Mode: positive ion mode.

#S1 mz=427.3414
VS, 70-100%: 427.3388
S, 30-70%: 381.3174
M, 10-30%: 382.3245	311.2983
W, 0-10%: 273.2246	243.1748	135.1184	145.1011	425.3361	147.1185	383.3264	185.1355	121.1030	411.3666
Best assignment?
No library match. No formula scored well. Low-mass fragments fit 135.1184 C10H15+, 121.1030 C9H13+. It comes off at 480 s.

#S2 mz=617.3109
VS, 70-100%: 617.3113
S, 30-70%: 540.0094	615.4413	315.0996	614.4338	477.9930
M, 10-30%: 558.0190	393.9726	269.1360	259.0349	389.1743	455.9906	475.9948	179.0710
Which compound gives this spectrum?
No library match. No formula scored well. It comes off at 503 s.

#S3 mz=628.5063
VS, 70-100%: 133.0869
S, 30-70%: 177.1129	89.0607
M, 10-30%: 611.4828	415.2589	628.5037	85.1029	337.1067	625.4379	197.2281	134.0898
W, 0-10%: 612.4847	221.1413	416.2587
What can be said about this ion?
Tentative composition C32H70NO10+. A better scan would help confirm this. Estimated probability 0.68. It comes off at 472 s.
Peak assignments: 85.1029: C6H13+ | 89.0607: C4H9O2+ | 133.0869: C6H13O3+ | 177.1129: C8H17O4+ | 197.2281: C14H29+ | 415.2589: C18H39O10+ | 628.5037: C32H70NO10+ (precursor)
Candidates for C32H66O10 [M+NH4]+, with the chance of each: CCCCCCCCCCCCCCOCCOCCOCCOCCOCCOCCOCCOCCOCCO: 0.30 | CCCCCCCCOCCOCCOCCOCCOCCOCCOCCOCCOCCOCCCCCC: 0.04 | CCCCCCCOCCOCCOCCOCCOCCOCCOCCOCCOCCOCCCCCCC: 0.03 | something else: 0.63

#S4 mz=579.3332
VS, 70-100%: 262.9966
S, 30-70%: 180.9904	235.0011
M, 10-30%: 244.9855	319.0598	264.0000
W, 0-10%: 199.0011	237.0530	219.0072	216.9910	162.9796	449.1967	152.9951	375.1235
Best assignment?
C28H52O10P+; most likely C28H51O10P as [M+H]+. No structure assigned. A better scan would help confirm this. Estimated probability 0.78. It comes off at 494 s.
Peak assignments: 152.9951: C3H6O5P+ | 162.9796: C4H4O5P+ | 180.9904: C4H6O6P+ | 216.9910: C7H6O6P+ | 244.9855: C8H6O7P+ | 449.1967: C20H34O9P+
Candidates for C28H51O10P [M+H]+, with the chance of each: CCCCOC(=O)CC(C(=O)OCCCC)P(=O)(OCCCC)C(CC(=O)OCCCC)C(=O)OCCCC (in silico): 0.13 | something else: 0.87

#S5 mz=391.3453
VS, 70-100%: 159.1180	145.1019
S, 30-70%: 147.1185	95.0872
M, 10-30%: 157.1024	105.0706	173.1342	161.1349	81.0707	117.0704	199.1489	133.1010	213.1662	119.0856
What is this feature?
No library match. Ranked ion formulas (unconfirmed): C22H47O5+ (95% of fragment height). Low-mass fragments fit 95.0872 C7H11+, 81.0707 C6H9+. It comes off at 476 s.

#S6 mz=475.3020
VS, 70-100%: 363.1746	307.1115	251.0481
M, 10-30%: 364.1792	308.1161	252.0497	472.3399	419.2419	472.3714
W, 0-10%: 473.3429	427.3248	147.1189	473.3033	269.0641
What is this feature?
C28H44O4P+; most likely C28H43O4P as [M+H]+. No structure assigned. Likely class: Organic phosphoric acids and derivatives. Estimated probability 0.88. It comes off at 486 s.
Peak assignments: 147.1189: C11H15+ | 307.1115: C16H20O4P+ | 363.1746: C20H28O4P+
Candidates for C28H43O4P [M+H]+, with the chance of each: bis(2,4-ditert-butylphenyl) hydrogen phosphate, CC(C)(C)c1ccc(OP(=O)(O)Oc2ccc(C(C)(C)C)cc2C(C)(C)C)c(C(C)(C)C)c1: 0.30 | bis(2,6-ditert-butylphenyl) hydrogen phosphate, CC(C)(C)c1cccc(C(C)(C)C)c1OP(=O)(O)Oc1c(C(C)(C)C)cccc1C(C)(C)C: 0.07 | CC(C)(C)CC(C)(C)c1ccc(OP(=O)(O)Oc2ccc(C(C)(C)CC(C)(C)C)cc2)cc1: 0.04 | bis(3,5-ditert-butylphenyl) hydrogen phosphate, CC(C)(C)c1cc(OP(=O)(O)Oc2cc(C(C)(C)C)cc(C(C)(C)C)c2)cc(C(C)(C)C)c1: 0.03 | something else: 0.56

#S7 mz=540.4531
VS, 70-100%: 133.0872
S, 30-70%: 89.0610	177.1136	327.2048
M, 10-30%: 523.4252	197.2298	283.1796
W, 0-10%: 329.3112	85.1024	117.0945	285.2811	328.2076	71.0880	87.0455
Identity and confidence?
Tentatively CCCCCCCCCCCCCCOCCOCCOCCOCCOCCOCCOCCO or a related isomer (C28H58O8, [M+NH4]+). A better scan would help confirm this. Estimated probability 0.51. It comes off at 472 s.
Peak assignments: 85.1024: C6H13+ | 87.0455: C4H7O2+ | 285.2811: C18H37O2+ | 327.2048: C14H31O8+ | 523.4252: C28H59O8+
Candidates for C28H58O8 [M+NH4]+, with the chance of each: CCCCCCCCCCCCCCOCCOCCOCCOCCOCCOCCOCCO: 0.51 | something else: 0.49

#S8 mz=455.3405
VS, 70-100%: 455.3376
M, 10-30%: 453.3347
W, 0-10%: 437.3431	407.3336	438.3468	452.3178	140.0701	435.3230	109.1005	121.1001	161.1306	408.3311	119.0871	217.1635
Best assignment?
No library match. No formula scored well. Losses from the precursor: CH4S to 407.3336. It comes off at 507 s.

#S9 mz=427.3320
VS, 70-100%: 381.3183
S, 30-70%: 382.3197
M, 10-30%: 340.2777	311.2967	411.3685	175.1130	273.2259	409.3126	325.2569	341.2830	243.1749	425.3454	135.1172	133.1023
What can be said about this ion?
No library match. Ranked ion formulas (unconfirmed): C27H43N2O2+ (70% of fragment height). It comes off at 482 s.

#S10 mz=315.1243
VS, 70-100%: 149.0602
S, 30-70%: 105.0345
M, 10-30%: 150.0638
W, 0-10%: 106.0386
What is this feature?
Likely Diethylene glycol dibenzoate, O=C(OCCOCCOC(=O)c1ccccc1)c1ccccc1 or a close isomer (C18H18O5, [M+H]+). Estimated probability 0.89. It comes off at 502 s.
Peak assignments: 105.0345: C7H5O+ | 149.0602: C9H9O2+
Candidates for C18H18O5 [M+H]+, with the chance of each: Diethylene glycol dibenzoate, O=C(OCCOCCOC(=O)c1ccccc1)c1ccccc1: 0.42 | something else: 0.58

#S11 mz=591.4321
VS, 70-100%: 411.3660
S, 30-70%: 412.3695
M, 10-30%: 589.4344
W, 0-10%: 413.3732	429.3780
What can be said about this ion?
C35H59O7+; most likely C35H58O7 as [M+H]+. No structure assigned. A better scan would help confirm this. Estimated probability 0.84. It comes off at 479 s.
Peak assignments: 411.3660: C29H47O+
Candidates for C35H58O7 [M+H]+, with the chance of each: CCC(CCC(C)C1CCC2C3C(=O)C=C4CC(OC5OC(CO)C(O)C(O)C5O)CCC4(C)C3CCC12C)C(C)C: 0.38 | something else: 0.62

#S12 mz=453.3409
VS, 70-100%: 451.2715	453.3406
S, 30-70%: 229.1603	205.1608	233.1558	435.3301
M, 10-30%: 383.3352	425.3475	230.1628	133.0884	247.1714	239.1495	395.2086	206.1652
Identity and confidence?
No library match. No formula scored well. Losses from the precursor: H2O to 435.3301, CO to 425.3475. It comes off at 472 s.

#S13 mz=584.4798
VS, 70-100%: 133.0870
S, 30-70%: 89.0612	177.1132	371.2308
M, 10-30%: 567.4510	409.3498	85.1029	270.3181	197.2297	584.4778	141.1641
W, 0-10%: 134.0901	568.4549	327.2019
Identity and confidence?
Tentative composition C30H66NO9+. A better scan would help confirm this. Estimated probability 0.80. It comes off at 471 s.
Peak assignments: 85.1029: C6H13+ | 89.0612: C4H9O2+ | 133.0870: C6H13O3+ | 141.1641: C10H21+ | 177.1132: C8H17O4+ | 270.3181: C18H40N+ | 327.2019: C14H31O8+ | 371.2308: C16H35O9+ | 567.4510: C30H63O9+ | 584.4778: C30H66NO9+ (precursor)
Candidates for C30H62O9 [M+NH4]+, with the chance of each: CCCCCCCCCCCCCCOCCOCCOCCOCCOCCOCCOCCOCCO: 0.42 | something else: 0.58

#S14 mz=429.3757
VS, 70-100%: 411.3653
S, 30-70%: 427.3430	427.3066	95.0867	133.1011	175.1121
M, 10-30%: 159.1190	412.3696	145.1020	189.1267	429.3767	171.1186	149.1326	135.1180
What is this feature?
Tentatively CCC(CCC(C)C1CCC2C3C(=O)C=C4CC(O)CCC4(C)C3CCC12C)C(C)C or a related isomer (C29H48O2, [M+H]+). Likely class: Steroids and steroid derivatives. Estimated probability 0.51. It comes off at 496 s.
Peak assignments: 95.0867: C7H11+ | 133.1011: C10H13+ | 135.1180: C10H15+ | 145.1020: C11H13+ | 149.1326: C11H17+ | 159.1190: C12H15+ | 171.1186: C13H15+ | 175.1121: C12H15O+ | 189.1267: C13H17O+ | 411.3653: C29H47O+ | 429.3767: C29H49O2+ (precursor)
Candidates for C29H48O2 [M+H]+, with the chance of each: CCC(CCC(C)C1CCC2C3C(=O)C=C4CC(O)CCC4(C)C3CCC12C)C(C)C: 0.35 | CCC(CCC(C)C1CCC2C3C(C=O)=C4CC(O)CCC4(C)C3CCC12C)C(C)C: 0.07 | Stigmastane-3,6-dione, CCC(CCC(C)C1CCC2C3CC(=O)C4CC(=O)CCC4(C)C3CCC12C)C(C)C: 0.05 | something else: 0.53

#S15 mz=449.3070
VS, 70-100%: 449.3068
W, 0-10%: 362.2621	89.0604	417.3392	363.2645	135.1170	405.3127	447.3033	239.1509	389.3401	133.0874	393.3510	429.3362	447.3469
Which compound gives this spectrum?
C28H42NaO3+; most likely C28H42O3 as [M+Na]+. No structure assigned. This ion alone may not settle the call. Estimated probability 0.89. It comes off at 487 s.
Peak assignments: 135.1170: C10H15+ | 363.2645: C24H36NaO+ | 405.3127: C27H42NaO+

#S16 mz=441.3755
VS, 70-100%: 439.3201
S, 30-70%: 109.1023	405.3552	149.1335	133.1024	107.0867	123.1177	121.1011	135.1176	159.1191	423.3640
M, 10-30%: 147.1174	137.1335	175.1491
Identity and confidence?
Ion formula C30H49O2+; adduct and structure open. A better scan would help confirm this. Estimated probability 0.97. It comes off at 503 s.
Peak assignments: 107.0867: C8H11+ | 109.1023: C8H13+ | 121.1011: C9H13+ | 123.1177: C9H15+ | 133.1024: C10H13+ | 135.1176: C10H15+ | 137.1335: C10H17+ | 147.1174: C11H15+ | 149.1335: C11H17+ | 159.1191: C12H15+ | 175.1491: C13H19+ | 405.3552: C30H45+ | 423.3640: C30H47O+
Candidates for C30H52O4 [M+H-2H2O]+, with the chance of each: Protopanaxatriol, CC(C)=CCCC(C)(O)C1CCC2(C)C1C(O)CC1C3(C)CCC(O)C(C)(C)C3C(O)CC12C: 0.30 | something else: 0.70

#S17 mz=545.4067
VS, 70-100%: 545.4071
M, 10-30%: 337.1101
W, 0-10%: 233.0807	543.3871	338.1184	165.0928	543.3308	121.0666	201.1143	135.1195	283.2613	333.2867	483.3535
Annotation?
Tentative composition C28H58NaO8+. This ion alone may not settle the call. It comes off at 490 s.

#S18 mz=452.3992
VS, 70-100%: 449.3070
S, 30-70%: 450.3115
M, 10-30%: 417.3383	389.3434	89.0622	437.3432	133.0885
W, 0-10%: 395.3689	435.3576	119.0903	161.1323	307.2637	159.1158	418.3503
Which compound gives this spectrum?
Tentative composition C24H54NO6+. A better scan would help confirm this. Some main peaks are unassigned, so the spectrum may be mixed. It comes off at 489 s.

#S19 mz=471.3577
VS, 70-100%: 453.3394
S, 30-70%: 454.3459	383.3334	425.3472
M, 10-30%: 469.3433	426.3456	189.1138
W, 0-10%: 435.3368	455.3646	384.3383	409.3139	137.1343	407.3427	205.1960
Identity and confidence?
Tentative composition C29H47N2O3+. A better scan would help confirm this. It comes off at 475 s.

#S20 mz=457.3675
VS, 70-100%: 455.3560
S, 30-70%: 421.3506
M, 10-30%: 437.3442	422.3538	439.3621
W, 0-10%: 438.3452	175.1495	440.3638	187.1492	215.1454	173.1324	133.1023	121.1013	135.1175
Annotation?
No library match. Ranked ion formulas (unconfirmed): C30H49O3+ (93% of fragment height). Assuming C30H49O3+: peaks explained: 439.3621 C30H47O2+, 421.3506 C30H45O+, 215.1454 C15H19O+, 187.1492 C14H19+, 175.1495 C13H19+, 173.1324 C13H17+, 135.1175 C10H15+, 133.1023 C10H13+, 121.1013 C9H13+. It comes off at 485 s.

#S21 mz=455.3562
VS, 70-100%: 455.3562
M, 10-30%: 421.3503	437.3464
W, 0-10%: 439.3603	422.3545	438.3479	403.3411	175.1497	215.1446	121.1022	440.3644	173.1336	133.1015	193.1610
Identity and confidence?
Ion formula C30H47O3+; adduct and structure open. A better scan would help confirm this. It comes off at 484 s.

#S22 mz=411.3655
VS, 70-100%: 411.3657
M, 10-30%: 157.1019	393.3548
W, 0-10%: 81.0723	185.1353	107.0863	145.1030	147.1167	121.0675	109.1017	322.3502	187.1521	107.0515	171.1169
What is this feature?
Tentative composition C29H47O+. Likely class: Steroids and steroid derivatives. Estimated probability 0.75. It comes off at 481 s.
Peak assignments: 107.0863: C8H11+ | 109.1017: C8H13+ | 145.1030: C11H13+ | 147.1167: C11H15+ | 157.1019: C12H13+ | 171.1169: C13H15+ | 393.3548: C29H45+ | 411.3657: C29H47O+ (precursor)
Candidates for C29H46O [M+H]+, with the chance of each: CCC(C=CC(C)C1CCC2C3CC(=O)C4CC=CCC4(C)C3CCC12C)C(C)C: 0.10 | CCC(C=CC(C)C1CCC2C3CC(=O)C45CC4CCC5(C)C3CCC12C)C(C)C: 0.10 | 7-dehydroporiferasterol, CCC(C=CC(C)C1CCC2C3=CC=C4CC(O)CCC4(C)C3CCC21C)C(C)C: 0.10 | Stigmasta-4,6-dien-3-one, CCC(CCC(C)C1CCC2C3C=CC4=CC(=O)CCC4(C)C3CCC12C)C(C)C: 0.05 | something else: 0.65

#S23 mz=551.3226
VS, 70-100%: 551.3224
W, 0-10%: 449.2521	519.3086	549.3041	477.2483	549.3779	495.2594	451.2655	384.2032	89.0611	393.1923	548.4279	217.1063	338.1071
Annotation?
Tentative composition C33H44FN2O4+. A better scan would help confirm this. Estimated probability 0.70. It comes off at 508 s.
Peak assignments: 449.2521: C29H34FO3+ | 477.2483: C30H34FO4+ | 519.3086: C32H40FN2O3+
Candidates for C33H43FN2O4 [M+H]+, with the chance of each: Cc1nc2c(cc(C3CCC(C)(C)CC3)n2C)c(-c2cc(F)c3c(c2C)CCCO3)c1C(OC(C)(C)C)C(=O)O: 0.27 | something else: 0.73

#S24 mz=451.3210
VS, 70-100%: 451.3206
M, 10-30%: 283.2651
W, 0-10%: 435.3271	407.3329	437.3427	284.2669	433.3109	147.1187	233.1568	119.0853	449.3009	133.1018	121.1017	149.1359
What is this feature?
Tentative composition C30H43O3+. A better scan would help confirm this. Estimated probability 0.71. It comes off at 506 s.
Peak assignments: 119.0853: C9H11+ | 121.1017: C9H13+ | 133.1018: C10H13+ | 147.1187: C11H15+ | 233.1568: C15H21O2+ | 283.2651: C18H35O2+ | 407.3329: C29H43O+ | 433.3109: C30H41O2+ | 451.3206: C30H43O3+ (precursor)

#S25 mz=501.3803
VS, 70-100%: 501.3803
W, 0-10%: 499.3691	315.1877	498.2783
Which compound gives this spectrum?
Tentative composition C26H54NaO7+. This ion alone may not settle the call. It comes off at 489 s.

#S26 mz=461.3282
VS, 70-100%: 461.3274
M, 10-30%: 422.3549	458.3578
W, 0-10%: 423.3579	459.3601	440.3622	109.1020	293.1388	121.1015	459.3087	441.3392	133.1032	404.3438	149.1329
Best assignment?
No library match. No formula scored well. Low-mass fragments fit 109.1020 C8H13+. It comes off at 485 s.

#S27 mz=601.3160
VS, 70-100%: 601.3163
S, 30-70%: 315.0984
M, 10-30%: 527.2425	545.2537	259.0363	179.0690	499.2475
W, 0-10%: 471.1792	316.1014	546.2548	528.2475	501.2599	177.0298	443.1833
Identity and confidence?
C28H51NaO10P+; most likely C28H51O10P as [M+Na]+. No structure assigned. A better scan would help confirm this. Estimated probability 0.77. It comes off at 495 s.
Peak assignments: 443.1833: C19H33NaO8P+ | 471.1792: C20H33NaO9P+ | 527.2425: C24H41NaO9P+ | 545.2537: C24H43NaO10P+ | 601.3163: C28H51NaO10P+ (precursor)

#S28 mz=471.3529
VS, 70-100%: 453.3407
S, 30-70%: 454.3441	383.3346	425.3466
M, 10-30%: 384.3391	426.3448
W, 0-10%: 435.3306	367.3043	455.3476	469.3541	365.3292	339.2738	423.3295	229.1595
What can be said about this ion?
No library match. Ranked ion formulas (unconfirmed): C30H47O4+ (78% of fragment height). Losses from the precursor: H2O to 453.3407, CH2O2 to 425.3466. It comes off at 473 s.

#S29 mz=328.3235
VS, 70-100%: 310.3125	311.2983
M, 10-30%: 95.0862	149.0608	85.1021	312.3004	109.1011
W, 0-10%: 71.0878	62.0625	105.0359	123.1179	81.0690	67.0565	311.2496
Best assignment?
Tentatively NAE 18:0, CCCCCCCCCCCCCCCCCC(=O)NCCO or a related isomer (C20H41NO2, [M+H]+). Estimated probability 0.65. It comes off at 492 s.
Peak assignments: 81.0690: C6H9+ | 85.1021: C6H13+ | 95.0862: C7H11+ | 109.1011: C8H13+ | 123.1179: C9H15+ | 310.3125: C20H40NO+ | 311.2983: C20H39O2+
Candidates for C20H41NO2 [M+H]+, with the chance of each: NAE 18:0, CCCCCCCCCCCCCCCCCC(=O)NCCO: 0.37 | something else: 0.63

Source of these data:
Source: Homo sapiens
Instrument: maXis
Preparation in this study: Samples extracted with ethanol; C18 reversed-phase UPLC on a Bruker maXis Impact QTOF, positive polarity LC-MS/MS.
Clinical group: healthy late preterm infant
Method: C18 RP-UPLC maXis Impact positive mode
Material: feces
